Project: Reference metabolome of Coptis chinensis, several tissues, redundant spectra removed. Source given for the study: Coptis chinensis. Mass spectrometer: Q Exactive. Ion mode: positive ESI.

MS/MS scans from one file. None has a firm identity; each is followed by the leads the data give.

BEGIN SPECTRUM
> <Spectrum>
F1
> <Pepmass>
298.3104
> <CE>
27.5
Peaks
- 55.055	1
- 57.034	1 <C3H5O+>
- 57.071	5 <C4H9+>
- 60.082	2 <C3H10N+>
- 67.055	1 <C5H7+>
- 69.071	4 <C5H9+>
- 71.086	3 <C5H11+>
- 75.963	1
- 81.071	3 <C6H9+>
- 83.086	3 <C6H11+>
- 85.102	1 <C6H13+>
- 88.076	4 <C4H10NO+>
- 95.086	3 <C7H11+>
- 97.101	1 <C7H13+>
- 101.037	1
- 102.092	1 <C5H12NO+ (loss of C14H28)>
- 109.101	1 <C8H13+ (loss of C11H27NO)>
- 116.107	2 <C6H14NO+ (loss of C13H26)>
- 121.101	1 <C9H13+ (loss of C10H27NO)>
- 130.123	1 <C7H16NO+ (loss of C12H24)>
- 133.101	1
- 158.154	1 <C9H20NO+ (loss of C10H20)>
- 161.132	1
- 256.263	11 <C16H34NO+ (loss of C3H6)>
- 257.266	5
- 266.081	2
- 280.261	1
- 298.310	100 <C19H40NO+ precursor>
END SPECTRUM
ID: Ion C19H40NO+, likely [M+H]+ of C19H39NO; structure open.

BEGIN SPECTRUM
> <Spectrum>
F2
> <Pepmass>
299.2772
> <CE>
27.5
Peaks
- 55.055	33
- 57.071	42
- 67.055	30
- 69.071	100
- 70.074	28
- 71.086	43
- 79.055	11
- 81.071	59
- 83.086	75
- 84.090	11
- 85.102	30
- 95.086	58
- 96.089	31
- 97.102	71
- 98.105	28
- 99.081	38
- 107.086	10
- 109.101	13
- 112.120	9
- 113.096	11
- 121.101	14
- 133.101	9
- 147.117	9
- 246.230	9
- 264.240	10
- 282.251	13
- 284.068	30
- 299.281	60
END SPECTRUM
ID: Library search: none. Formula: undetermined. Mass differences fit NH3 to 282.251, H2O + NH3 to 264.240. Small ions: 99.081 C6H11O+, 97.102 C7H13+, 95.086 C7H11+, 85.102 C6H13+, 83.086 C6H11+, 79.055 C6H7+.

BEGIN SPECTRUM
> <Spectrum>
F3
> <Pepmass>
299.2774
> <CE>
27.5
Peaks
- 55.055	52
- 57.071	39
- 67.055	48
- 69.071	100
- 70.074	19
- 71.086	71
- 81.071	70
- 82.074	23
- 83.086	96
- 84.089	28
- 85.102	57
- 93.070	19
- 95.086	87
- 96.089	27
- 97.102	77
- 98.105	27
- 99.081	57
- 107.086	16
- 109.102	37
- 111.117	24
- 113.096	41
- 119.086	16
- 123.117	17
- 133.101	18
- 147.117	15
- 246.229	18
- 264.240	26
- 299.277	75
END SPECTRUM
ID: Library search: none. Formula: undetermined. Mass differences fit H2O + NH3 to 264.240. Small ions: 111.117 C8H15+, 99.081 C6H11O+, 97.102 C7H13+, 95.086 C7H11+, 93.070 C7H9+, 85.102 C6H13+, 83.086 C6H11+, 81.071 C6H9+.

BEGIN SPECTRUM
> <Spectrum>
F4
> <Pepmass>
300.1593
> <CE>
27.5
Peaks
- 58.066	90 <C3H8N+ dimethyliminium>
- 107.050	28 <C7H7O+ hydroxybenzyl>
- 121.065	6 <C8H9O+ (loss of C10H13NO2)>
- 123.044	4 <C7H7O2+ (loss of C11H15NO)>
- 161.059	9 <C10H9O2+ (loss of C8H13NO)>
- 164.071	10 <C9H10NO2+ (loss of C9H12O)>
- 255.102	7 <C16H15O3+ (loss of C2H7N)>
- 300.159	100 <C18H22NO3+ precursor>
END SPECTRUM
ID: [M]+ of C18H22NO3, probably C[N+]1(C)CCc2cc(O)c(O)cc2C1Cc1ccc(O)cc1.
Chance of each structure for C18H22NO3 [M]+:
  C[N+]1(C)CCc2cc(O)c(O)cc2C1Cc1ccc(O)cc1 75%
  other 25%

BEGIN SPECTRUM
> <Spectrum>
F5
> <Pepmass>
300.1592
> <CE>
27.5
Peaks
- 58.066	85 <C3H8N+ dimethyliminium>
- 107.050	30 <C7H7O+ hydroxybenzyl>
- 121.065	20 <C8H9O+ (loss of C10H13NO2)>
- 123.044	4 <C7H7O2+ (loss of C11H15NO)>
- 161.060	7 <C10H9O2+ (loss of C8H13NO)>
- 255.102	5 <C16H15O3+ (loss of C2H7N)>
- 282.133	7
- 300.160	100 <C18H22NO3+ precursor>
END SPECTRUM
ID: [M]+ of C18H22NO3, probably C[N+]1(C)CCc2cc(O)c(O)cc2C1Cc1ccc(O)cc1.
Chance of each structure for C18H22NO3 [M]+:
  C[N+]1(C)CCc2cc(O)c(O)cc2C1Cc1ccc(O)cc1 74%
  other 26%

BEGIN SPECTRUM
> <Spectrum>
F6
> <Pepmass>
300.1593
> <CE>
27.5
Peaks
- 58.066	23 <C3H8N+ dimethyliminium>
- 107.050	40 <C7H7O+ hydroxybenzyl>
- 116.071	2 <C5H10NO2+ (loss of C13H12O)>
- 121.065	11 <C8H9O+ (loss of C10H13NO2)>
- 123.044	5 <C7H7O2+ (loss of C11H15NO)>
- 143.049	8 <C10H7O+ (loss of C8H15NO2)>
- 145.065	4 <C10H9O+ (loss of C8H13NO2)>
- 161.060	8 <C10H9O2+ (loss of C8H13NO)>
- 163.075	2 <C10H11O2+ (loss of C8H11NO)>
- 237.091	2 <C16H13O2+ (loss of C2H9NO)>
- 255.102	15 <C16H15O3+ (loss of C2H7N)>
- 257.117	2 <C16H17O3+ (loss of C2H5N)>
- 282.134	2
- 284.092	2
- 285.099	6
- 300.159	100 <C18H22NO3+ precursor>
END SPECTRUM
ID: [M]+ of C18H22NO3, probably C[N+]1(C)CCc2cc(O)c(O)cc2C1Cc1ccc(O)cc1.
Chance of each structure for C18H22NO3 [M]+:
  C[N+]1(C)CCc2cc(O)c(O)cc2C1Cc1ccc(O)cc1 73%
  other 27%

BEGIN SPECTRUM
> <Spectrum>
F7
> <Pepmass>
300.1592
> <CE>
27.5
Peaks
- 58.066	86 <C3H8N+ dimethyliminium>
- 107.050	28 <C7H7O+ hydroxybenzyl>
- 121.065	5 <C8H9O+ (loss of C10H13NO2)>
- 161.060	10 <C10H9O2+ (loss of C8H13NO)>
- 255.102	8 <C16H15O3+ (loss of C2H7N)>
- 300.159	100 <C18H22NO3+ precursor>
END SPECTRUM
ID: [M]+ of C18H22NO3, probably C[N+]1(C)CCc2cc(O)c(O)cc2C1Cc1ccc(O)cc1.
Chance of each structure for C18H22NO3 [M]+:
  C[N+]1(C)CCc2cc(O)c(O)cc2C1Cc1ccc(O)cc1 75%
  other 25%

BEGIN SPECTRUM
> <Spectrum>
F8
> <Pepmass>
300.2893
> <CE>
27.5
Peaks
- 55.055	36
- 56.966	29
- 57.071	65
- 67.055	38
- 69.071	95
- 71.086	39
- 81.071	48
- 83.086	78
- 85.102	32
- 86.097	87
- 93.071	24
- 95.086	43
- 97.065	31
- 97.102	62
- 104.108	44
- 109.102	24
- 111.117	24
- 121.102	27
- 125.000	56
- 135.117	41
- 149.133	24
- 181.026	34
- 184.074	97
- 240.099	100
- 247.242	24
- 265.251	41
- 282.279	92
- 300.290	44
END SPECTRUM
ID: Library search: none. Formula: undetermined. Mass differences fit H2O to 282.279, H2O + NH3 to 265.251. Small ions: 111.117 C8H15+, 104.108 C5H14NO+, 97.102 C7H13+, 97.065 C6H9O+, 95.086 C7H11+, 93.071 C7H9+, 86.097 C5H12N+, 85.102 C6H13+, 83.086 C6H11+, 81.071 C6H9+.

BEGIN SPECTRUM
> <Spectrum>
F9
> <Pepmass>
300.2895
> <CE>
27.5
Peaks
- 57.071	13 <C4H9+>
- 62.061	100 <C2H8NO+>
- 71.086	10 <C5H11+>
- 85.102	6 <C6H13+>
- 95.086	6 <C7H11+>
- 282.279	5 <C18H36NO+ (loss of H2O)>
- 283.263	8 <C18H35O2+ (loss of NH3)>
- 300.290	37 <C18H38NO2+ precursor>
END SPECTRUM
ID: [M+H]+ of C18H37NO2; probably Palmitoylethanolamide, CCCCCCCCCCCCCCCC(=O)NCCO or a near isomer.
Chance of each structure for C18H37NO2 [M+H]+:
  Palmitoylethanolamide, CCCCCCCCCCCCCCCC(=O)NCCO 88%
  other 12%

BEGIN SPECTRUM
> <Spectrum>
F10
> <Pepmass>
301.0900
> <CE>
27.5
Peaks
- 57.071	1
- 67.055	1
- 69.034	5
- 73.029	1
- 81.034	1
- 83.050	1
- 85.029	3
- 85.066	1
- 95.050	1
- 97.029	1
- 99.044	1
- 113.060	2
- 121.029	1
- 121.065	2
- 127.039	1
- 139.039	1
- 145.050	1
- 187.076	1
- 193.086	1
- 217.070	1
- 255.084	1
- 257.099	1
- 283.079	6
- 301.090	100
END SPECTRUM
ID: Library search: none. Formula: undetermined. Mass differences fit H2O to 283.079, CH2O2 to 255.084. Small ions: 139.039 C7H7O3+, 127.039 C6H7O3+, 121.065 C8H9O+, 113.060 C6H9O2+, 99.044 C5H7O2+, 97.029 C5H5O2+, 95.050 C6H7O+, 81.034 C5H5O+.

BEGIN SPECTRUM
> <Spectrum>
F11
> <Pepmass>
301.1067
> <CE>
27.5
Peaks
- 91.055	8 <C7H7+>
- 105.034	5 <C7H5O+ (loss of C10H12O4)>
- 177.055	50 <C10H9O3+ (loss of C7H8O2)>
- 181.050	75 <C9H9O4+ (loss of C8H8O)>
- 227.107	100 <C15H15O2+ (loss of C2H2O3)>
- 237.091	7 <C16H13O2+ (loss of CH2O2 + H2O)>
- 240.078	5
- 255.102	59 <C16H15O3+ (loss of CH2O2)>
- 283.096	27 <C17H15O4+ (loss of H2O)>
- 301.106	33 <C17H17O5+ precursor>
END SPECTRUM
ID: [M+H]+ of C17H16O5; a weak lead is Cc1c(O)c(C)c2c(c1O)C(=O)C(O)C(c1ccccc1)O2 or something close to it. Likely class: Flavonoids.
Chance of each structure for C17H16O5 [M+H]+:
  Cc1c(O)c(C)c2c(c1O)C(=O)C(O)C(c1ccccc1)O2 40%
  other 60%

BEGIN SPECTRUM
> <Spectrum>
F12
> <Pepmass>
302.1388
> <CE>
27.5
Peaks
- 85.029	4 <C4H5O2+>
- 86.097	5 <C5H12N+>
- 95.050	5 <C6H7O+>
- 123.044	5 <C7H7O2+ (loss of C10H13NO2)>
- 137.060	58 <C8H9O2+ (loss of C9H11NO2)>
- 140.071	8 <C7H10NO2+ (loss of C10H10O2)>
- 143.049	30 <C10H7O+ (loss of C7H13NO3)>
- 161.060	42 <C10H9O2+ (loss of C7H11NO2)>
- 164.071	100 <C9H10NO2+ (loss of C8H10O2)>
- 182.082	6 <C9H12NO3+ (loss of C8H8O)>
- 285.112	14 <C17H17O4+ (loss of NH3)>
- 302.138	62 <C17H20NO4+ precursor>
END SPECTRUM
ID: [M+H]+ of C17H19NO4; a weak lead is COc1cc2c(cc1O)CCNC2Cc1ccc(O)c(O)c1 or something close to it.

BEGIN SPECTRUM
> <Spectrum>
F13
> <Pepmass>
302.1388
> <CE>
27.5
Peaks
- 85.029	4 <C4H5O2+>
- 86.097	5 <C5H12N+>
- 95.050	5 <C6H7O+>
- 123.044	5 <C7H7O2+ (loss of C10H13NO2)>
- 137.060	58 <C8H9O2+ (loss of C9H11NO2)>
- 140.071	8 <C7H10NO2+ (loss of C10H10O2)>
- 143.049	30 <C10H7O+ (loss of C7H13NO3)>
- 161.060	42 <C10H9O2+ (loss of C7H11NO2)>
- 164.071	100 <C9H10NO2+ (loss of C8H10O2)>
- 182.082	6 <C9H12NO3+ (loss of C8H8O)>
- 285.112	14 <C17H17O4+ (loss of NH3)>
- 302.138	62 <C17H20NO4+ precursor>
END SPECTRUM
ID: [M+H]+ of C17H19NO4; a weak lead is COc1cc2c(cc1O)CCNC2Cc1ccc(O)c(O)c1 or something close to it. Likely class: Isoquinolines and derivatives.

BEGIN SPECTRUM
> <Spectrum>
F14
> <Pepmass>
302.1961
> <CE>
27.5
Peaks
- 70.066	10 <C4H8N+>
- 86.061	6 <C4H8NO+>
- 87.045	12 <C4H7O2+>
- 98.061	63 <C5H8NO+>
- 112.076	4 <C6H10NO+ (loss of C9H18O4)>
- 116.071	75 <C5H10NO2+ (loss of C10H18O3)>
- 242.057	29
- 257.081	100
- 302.196	46 <C15H28NO5+ precursor>
END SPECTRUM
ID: Ion C15H28NO5+, likely [M+H]+ of C15H27NO5; structure open.

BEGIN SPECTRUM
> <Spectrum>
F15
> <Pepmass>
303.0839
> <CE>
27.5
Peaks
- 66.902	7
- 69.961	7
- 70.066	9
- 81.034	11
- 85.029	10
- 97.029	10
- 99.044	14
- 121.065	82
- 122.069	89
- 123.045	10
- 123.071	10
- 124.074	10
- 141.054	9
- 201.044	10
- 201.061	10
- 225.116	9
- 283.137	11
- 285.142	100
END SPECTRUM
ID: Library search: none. Formula: undetermined. Small ions: 121.065 C8H9O+, 99.044 C5H7O2+, 97.029 C5H5O2+, 85.029 C4H5O2+.

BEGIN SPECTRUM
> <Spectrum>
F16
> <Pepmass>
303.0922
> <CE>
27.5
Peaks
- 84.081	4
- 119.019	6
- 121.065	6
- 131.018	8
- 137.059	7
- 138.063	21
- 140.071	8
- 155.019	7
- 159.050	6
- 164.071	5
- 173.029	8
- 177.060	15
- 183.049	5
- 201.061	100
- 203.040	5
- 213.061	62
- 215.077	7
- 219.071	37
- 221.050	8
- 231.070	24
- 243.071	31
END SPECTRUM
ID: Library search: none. Formula: undetermined. Mass differences fit C2H4O2 to 243.071. Small ions: 121.065 C8H9O+.

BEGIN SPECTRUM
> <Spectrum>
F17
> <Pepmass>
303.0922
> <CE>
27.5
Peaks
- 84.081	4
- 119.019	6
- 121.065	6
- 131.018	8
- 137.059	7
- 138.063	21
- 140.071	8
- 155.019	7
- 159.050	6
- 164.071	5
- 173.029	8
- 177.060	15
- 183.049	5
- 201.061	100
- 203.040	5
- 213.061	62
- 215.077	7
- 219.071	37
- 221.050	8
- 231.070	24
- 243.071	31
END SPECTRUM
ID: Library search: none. Formula: undetermined. Mass differences fit C2H4O2 to 243.071. Small ions: 121.065 C8H9O+.

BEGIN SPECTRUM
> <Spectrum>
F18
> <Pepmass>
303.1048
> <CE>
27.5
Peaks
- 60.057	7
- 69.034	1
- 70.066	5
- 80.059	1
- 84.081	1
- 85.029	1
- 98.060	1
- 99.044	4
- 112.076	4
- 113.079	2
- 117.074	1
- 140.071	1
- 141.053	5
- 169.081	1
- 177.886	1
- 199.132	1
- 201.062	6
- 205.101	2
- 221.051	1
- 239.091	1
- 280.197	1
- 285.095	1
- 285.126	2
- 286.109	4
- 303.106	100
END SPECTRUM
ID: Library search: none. Formula: undetermined. Mass differences fit H2O to 285.095, C6H10O5 to 141.053. Small ions: 140.071 C7H10NO2+, 99.044 C5H7O2+, 98.060 C5H8NO+, 84.081 C5H10N+.

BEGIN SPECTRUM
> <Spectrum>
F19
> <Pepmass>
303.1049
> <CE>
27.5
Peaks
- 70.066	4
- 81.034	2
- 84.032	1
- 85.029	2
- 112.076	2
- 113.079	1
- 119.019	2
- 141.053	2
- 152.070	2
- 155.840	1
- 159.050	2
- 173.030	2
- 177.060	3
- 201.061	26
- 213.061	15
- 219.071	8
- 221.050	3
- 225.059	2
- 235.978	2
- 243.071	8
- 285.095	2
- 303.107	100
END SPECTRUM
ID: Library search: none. Formula: undetermined. Small ions: 112.076 C6H10NO+, 85.029 C4H5O2+, 81.034 C5H5O+, 70.066 C4H8N+.
